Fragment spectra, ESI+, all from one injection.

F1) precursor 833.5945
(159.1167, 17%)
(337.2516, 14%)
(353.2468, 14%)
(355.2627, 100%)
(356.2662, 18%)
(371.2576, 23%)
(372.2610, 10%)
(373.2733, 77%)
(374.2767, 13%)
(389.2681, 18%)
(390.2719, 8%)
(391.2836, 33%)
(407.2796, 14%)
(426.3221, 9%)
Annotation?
Small ions: 159.1167 C12H15+. Elutes at 4.1 min.

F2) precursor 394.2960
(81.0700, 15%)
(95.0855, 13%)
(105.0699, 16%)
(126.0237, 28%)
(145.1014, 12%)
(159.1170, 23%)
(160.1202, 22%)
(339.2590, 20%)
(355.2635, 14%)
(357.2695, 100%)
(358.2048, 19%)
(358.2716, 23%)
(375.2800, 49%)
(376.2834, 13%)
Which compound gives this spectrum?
Small ions: 159.1170 C12H15+, 145.1014 C11H13+, 105.0699 C8H9+, 95.0855 C7H11+, 81.0700 C6H9+. Elutes at 4.2 min.

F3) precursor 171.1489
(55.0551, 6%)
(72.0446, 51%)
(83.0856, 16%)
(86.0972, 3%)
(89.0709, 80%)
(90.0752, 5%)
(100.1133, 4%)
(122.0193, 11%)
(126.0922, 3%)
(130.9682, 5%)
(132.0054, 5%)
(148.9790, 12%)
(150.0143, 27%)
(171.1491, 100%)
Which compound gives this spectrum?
Tentatively 3-Cyclohexyl-1,1-dimethylurea, CN(C)C(=O)NC1CCCCC1 (C9H18N2O, [M+H]+). Class: Organic carbonic acids and derivatives. Estimated probability 0.63. Elutes at 4.2 min.
Candidates for C9H18N2O [M+H]+, with the chance of each: 3-Cyclohexyl-1,1-dimethylurea, CN(C)C(=O)NC1CCCCC1 (63%); other (37%)
Peak formulas, by exact mass: 55.0551 C4H7+; 72.0446 C3H6NO+ (loss of C6H13N); 83.0856 C6H11+ (loss of C3H8N2O); 86.0972 C5H12N+ (loss of C4H7NO); 89.0709 C3H9N2O+ (loss of C6H10); 171.1491 C9H19N2O+ precursor

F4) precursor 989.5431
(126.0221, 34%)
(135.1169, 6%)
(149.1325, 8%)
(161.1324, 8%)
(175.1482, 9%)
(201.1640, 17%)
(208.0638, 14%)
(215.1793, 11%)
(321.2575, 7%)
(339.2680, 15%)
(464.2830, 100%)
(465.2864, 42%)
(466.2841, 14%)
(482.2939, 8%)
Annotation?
Small ions: 161.1324 C12H17+, 149.1325 C11H17+, 135.1169 C10H15+. Elutes at 4.2 min.

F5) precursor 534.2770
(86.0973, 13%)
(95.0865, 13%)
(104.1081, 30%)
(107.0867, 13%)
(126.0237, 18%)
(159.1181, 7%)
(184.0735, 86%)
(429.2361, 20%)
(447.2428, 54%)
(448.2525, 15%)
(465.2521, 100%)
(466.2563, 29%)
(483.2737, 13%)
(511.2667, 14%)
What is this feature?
Small ions: 95.0865 C7H11+, 86.0973 C5H12N+. Elutes at 4.2 min.

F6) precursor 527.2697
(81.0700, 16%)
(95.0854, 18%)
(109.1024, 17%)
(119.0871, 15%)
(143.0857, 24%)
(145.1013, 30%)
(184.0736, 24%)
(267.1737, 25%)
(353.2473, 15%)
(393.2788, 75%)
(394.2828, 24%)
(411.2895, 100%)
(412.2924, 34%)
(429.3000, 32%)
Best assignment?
Ion C27H43O8S+, likely [M+H]+ of C27H42O8S; structure open. Elutes at 4.2 min.

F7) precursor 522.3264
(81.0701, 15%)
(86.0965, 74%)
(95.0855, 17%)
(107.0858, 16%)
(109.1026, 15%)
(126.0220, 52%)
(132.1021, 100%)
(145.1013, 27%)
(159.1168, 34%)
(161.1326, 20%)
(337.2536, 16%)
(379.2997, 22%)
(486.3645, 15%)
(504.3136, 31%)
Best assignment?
Small ions: 161.1326 C12H17+, 159.1168 C12H15+, 145.1013 C11H13+, 107.0858 C8H11+, 95.0855 C7H11+, 86.0965 C5H12N+, 81.0701 C6H9+. Candidate ion formulas, none certain: C29H48NO5S+ (score 0.42, explains 88%). Elutes at 4.2 min.

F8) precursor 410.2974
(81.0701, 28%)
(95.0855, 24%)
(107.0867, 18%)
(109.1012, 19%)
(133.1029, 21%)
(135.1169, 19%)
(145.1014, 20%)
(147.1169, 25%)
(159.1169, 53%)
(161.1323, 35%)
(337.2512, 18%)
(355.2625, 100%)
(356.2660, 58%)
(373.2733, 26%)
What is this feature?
Likely Muricholic acid, CC(CCC(=O)O)C1CCC2C3C(O)C(O)C4CC(O)CCC4(C)C3CCC12C or a close isomer (C24H40O5, [M+H]+). Class: Steroids and steroid derivatives. What was isolated is the M+1 isotope of that ion. Estimated probability 0.86. Elutes at 4.2 min.

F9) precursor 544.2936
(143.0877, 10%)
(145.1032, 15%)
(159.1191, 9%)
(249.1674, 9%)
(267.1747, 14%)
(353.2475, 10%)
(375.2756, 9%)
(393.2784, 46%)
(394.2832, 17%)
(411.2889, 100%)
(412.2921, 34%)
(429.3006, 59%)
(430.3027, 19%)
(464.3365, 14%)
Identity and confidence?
Tentative composition C27H46NO8S+. Another ion of the same compound would help confirm this. Elutes at 4.2 min.

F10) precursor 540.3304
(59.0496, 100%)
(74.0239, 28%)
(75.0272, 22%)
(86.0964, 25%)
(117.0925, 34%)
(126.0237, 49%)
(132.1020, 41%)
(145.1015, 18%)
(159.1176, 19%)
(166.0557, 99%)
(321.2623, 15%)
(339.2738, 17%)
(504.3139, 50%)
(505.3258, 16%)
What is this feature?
Tentative composition C29H50NO6S+. Class: Steroids and steroid derivatives. Estimated probability 0.78. Elutes at 4.2 min.
Peak formulas, by exact mass: 59.0496 C3H7O+; 74.0239 C2H4NO2+; 75.0272 C3H7S+; 86.0964 C5H12N+; 132.1020 C6H14NO2+; 145.1015 C11H13+; 159.1176 C12H15+; 339.2738 C21H39OS+; 504.3139 C29H46NO4S+ (loss of 2 H2O)

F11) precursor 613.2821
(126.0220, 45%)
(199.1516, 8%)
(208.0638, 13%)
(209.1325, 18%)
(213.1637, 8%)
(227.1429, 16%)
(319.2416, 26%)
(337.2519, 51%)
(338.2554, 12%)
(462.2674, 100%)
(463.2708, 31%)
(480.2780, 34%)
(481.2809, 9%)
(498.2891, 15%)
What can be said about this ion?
[M+NH4]+ of C26H45NO10S2; a weak lead is 3-Sulfocholyltaurine, CC(CCC(=O)NCCS(=O)(=O)O)C1CCC2C3C(O)CC4CC(OS(=O)(=O)O)CCC4(C)C3CC(O)C12C or something close to it. Class: Steroids and steroid derivatives. Estimated probability 0.52. Elutes at 4.2 min.
Candidates for C26H45NO10S2 [M+NH4]+, with the chance of each: 3-Sulfocholyltaurine, CC(CCC(=O)NCCS(=O)(=O)O)C1CCC2C3C(O)CC4CC(OS(=O)(=O)O)CCC4(C)C3CC(O)C12C (28%); CC(CCC(=O)NCCS(=O)(=O)O)C1CCC2C3C(OS(=O)(=O)O)CC4CC(O)CCC4(C)C3CC(O)C12C (14%); CC(CCC(=O)NCCS(=O)(=O)O)C1CCC2C3C(O)CC4CC(O)CCC4(C)C3CC(OS(=O)(=O)O)C12C (in silico) (3%); other (55%)
Peak formulas, by exact mass: 126.0220 C2H8NO3S+; 199.1516 C12H23S+; 208.0638 C7H14NO4S+; 213.1637 C16H21+; 227.1429 C16H19O+; 462.2674 C22H40NO9+; 480.2780 C22H42NO10+; 498.2891 C23H48NO6S2+

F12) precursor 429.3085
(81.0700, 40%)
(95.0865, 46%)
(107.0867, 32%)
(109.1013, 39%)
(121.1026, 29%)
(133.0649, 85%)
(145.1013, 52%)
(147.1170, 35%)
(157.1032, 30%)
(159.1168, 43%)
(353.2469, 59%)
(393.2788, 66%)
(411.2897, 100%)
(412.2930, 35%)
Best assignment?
Small ions: 159.1168 C12H15+, 147.1170 C11H15+, 145.1013 C11H13+, 109.1013 C8H13+, 95.0865 C7H11+, 81.0700 C6H9+. Elutes at 4.3 min.

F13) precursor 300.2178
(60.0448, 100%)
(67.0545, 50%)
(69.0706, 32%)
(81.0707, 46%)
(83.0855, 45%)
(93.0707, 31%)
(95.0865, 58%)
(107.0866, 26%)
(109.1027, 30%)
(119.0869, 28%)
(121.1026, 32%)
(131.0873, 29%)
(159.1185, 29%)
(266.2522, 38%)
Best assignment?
Composition C16H30NO4+; not identified further. A better scan would help confirm this. Estimated probability 0.96. Elutes at 4.3 min.
Peak formulas, by exact mass: 67.0545 C5H7+; 69.0706 C5H9+; 81.0707 C6H9+; 83.0855 C6H11+; 93.0707 C7H9+; 95.0865 C7H11+; 107.0866 C8H11+

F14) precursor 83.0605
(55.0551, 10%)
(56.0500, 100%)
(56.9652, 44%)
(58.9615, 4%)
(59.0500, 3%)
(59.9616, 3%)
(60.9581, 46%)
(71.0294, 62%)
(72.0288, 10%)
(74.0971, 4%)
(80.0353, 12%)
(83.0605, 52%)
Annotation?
Composition C4H7N2+; not identified further. A better scan would help confirm this. Much of the strong signal is not assigned to this ion. Elutes at 4.3 min.

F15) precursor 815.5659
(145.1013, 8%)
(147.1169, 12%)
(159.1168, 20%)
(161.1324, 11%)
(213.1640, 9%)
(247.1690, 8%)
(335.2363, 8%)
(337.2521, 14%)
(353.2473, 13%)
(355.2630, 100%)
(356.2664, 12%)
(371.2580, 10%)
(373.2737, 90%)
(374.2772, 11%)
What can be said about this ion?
Small ions: 161.1324 C12H17+, 159.1168 C12H15+, 147.1169 C11H15+, 145.1013 C11H13+. Elutes at 4.3 min.

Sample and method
Sample origin: Mus musculus
Mass spectrometer: Q-Exactive
Study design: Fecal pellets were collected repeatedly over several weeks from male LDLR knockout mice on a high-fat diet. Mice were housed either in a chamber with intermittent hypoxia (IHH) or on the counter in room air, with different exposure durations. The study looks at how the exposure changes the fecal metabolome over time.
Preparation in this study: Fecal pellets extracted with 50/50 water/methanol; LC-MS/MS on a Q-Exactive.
Run details: material: feces; medium: high-fat diet; treatment: room air control; setting: On counter; cage: 11; extract: 50/50 water/methanol; genotype: LDLR knockout; time: collection 7; latitude and longitude as deposited: 32.84 N, 117.26 W; dose: 4 weeks
Data set: Mouse Fecal Metabolites
Keywords: Mouse, Fecal, Feces
